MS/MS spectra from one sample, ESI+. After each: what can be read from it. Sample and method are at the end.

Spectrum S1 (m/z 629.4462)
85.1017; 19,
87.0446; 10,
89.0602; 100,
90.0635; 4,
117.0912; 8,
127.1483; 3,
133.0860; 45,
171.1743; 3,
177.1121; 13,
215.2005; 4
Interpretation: Fragments: 89.0602 C4H9O2+, 85.1017 C6H13+. Tentatively CCCCCCCCCOCCOCCOCCOCCOCCOCCOCCOCCOCCOCCOCCO or a related isomer (C31H64O12, [M+H]+). Estimated probability 0.52. Retention time: 5.0 min.
Ranked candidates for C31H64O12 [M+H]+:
- CCCCCCCCCOCCOCCOCCOCCOCCOCCOCCOCCOCCOCCOCCO (0.38)
- other (0.62)

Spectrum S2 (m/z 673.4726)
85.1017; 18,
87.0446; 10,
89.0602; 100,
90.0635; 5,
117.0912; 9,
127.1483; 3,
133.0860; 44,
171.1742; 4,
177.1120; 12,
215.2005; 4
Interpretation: Tentatively CCCCCCCCCOCCOCCOCCOCCOCCOCCOCCOCCOCCOCCOCCOCCO or a related isomer (C33H68O13, [M+H]+). Estimated probability 0.50. Retention time: 5.0 min.
Ranked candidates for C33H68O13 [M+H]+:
- CCCCCCCCCOCCOCCOCCOCCOCCOCCOCCOCCOCCOCCOCCOCCO (0.41)
- other (0.59)

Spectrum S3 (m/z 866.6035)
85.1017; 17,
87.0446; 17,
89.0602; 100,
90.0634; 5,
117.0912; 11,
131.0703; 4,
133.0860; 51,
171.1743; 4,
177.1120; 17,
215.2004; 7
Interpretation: Tentatively CCCCCCCCCOCCOCCOCCOCCOCCOCCOCCOCCOCCOCCOCCOCCOCCOCCOCCOCCO or a related isomer (C41H84O17, [M+NH4]+). Estimated probability 0.51. Retention time: 5.0 min.
Ranked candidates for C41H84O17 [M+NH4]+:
- CCCCCCCCCOCCOCCOCCOCCOCCOCCOCCOCCOCCOCCOCCOCCOCCOCCOCCOCCO (0.41)
- other (0.59)

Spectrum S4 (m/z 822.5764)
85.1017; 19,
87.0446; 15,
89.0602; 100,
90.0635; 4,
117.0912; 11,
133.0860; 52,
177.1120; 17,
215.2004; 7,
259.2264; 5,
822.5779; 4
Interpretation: Fragment formulas: 259.2264 C15H31O3+, 215.2004 C13H27O2+, 117.0912 C6H13O2+, 89.0602 C4H9O2+, 87.0446 C4H7O2+, 85.1017 C6H13+. Tentatively CCCCCCCCCOCCOCCOCCOCCOCCOCCOCCOCCOCCOCCOCCOCCOCCOCCOCCO or a related isomer (C39H80O16, [M+NH4]+). Class: Organooxygen compounds. Estimated probability 0.50. Retention time: 5.0 min.
Ranked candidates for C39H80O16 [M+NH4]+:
- CCCCCCCCCOCCOCCOCCOCCOCCOCCOCCOCCOCCOCCOCCOCCOCCOCCOCCO (0.34)
- CCCCCCC(C)COCCOCCOCCOCCOCCOCCOCCOCCOCCOCCOCCOCCOCCOCCOCCO (in silico) (0.03)
- other (0.63)

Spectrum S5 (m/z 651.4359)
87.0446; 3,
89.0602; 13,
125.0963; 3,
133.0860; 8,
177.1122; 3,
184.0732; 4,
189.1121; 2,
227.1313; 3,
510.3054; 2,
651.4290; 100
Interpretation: By mass alone: 89.0602 C4H9O2+, 87.0446 C4H7O2+. Formula: undetermined. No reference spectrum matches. Retention time: 5.0 min.

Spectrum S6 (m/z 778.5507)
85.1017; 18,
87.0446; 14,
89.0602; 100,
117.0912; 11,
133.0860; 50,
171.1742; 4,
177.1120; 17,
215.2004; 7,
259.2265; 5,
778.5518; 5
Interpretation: Tentatively CCCCCCCCCOCCOCCOCCOCCOCCOCCOCCOCCOCCOCCOCCOCCOCCOCCO or a related isomer (C37H76O15, [M+NH4]+). Estimated probability 0.51. Retention time: 5.0 min.
Ranked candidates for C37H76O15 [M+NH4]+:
- CCCCCCCCCOCCOCCOCCOCCOCCOCCOCCOCCOCCOCCOCCOCCOCCOCCO (0.38)
- other (0.62)

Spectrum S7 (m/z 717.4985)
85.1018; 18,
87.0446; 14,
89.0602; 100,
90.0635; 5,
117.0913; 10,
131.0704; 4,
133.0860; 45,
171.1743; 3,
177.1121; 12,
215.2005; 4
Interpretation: Tentatively CCCCCCCCCOCCOCCOCCOCCOCCOCCOCCOCCOCCOCCOCCOCCOCCO (C35H72O14, [M+H]+). Estimated probability 0.52. Retention time: 5.0 min.
Ranked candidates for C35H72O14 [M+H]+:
- CCCCCCCCCOCCOCCOCCOCCOCCOCCOCCOCCOCCOCCOCCOCCOCCO (0.52)
- other (0.48)

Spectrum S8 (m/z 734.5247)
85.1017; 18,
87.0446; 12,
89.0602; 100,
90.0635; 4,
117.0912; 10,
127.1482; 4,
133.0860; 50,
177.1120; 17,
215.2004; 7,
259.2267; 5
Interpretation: Tentatively CCCCCCCCCOCCOCCOCCOCCOCCOCCOCCOCCOCCOCCOCCOCCOCCO or a related isomer (C35H72O14, [M+NH4]+). Class: Organooxygen compounds. Estimated probability 0.52. Retention time: 5.0 min.
Ranked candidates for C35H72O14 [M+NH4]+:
- CCCCCCCCCOCCOCCOCCOCCOCCOCCOCCOCCOCCOCCOCCOCCOCCO (0.40)
- other (0.60)

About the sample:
Organism or sample type: Homo sapiens
Mass spectrometer: Q Exactive
Preparation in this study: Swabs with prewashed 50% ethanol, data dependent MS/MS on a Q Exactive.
Extract: 50% ethanol swab
Material: skin or object surface swab
Dataset: MS Group 4 Person 4.1 through 4.4
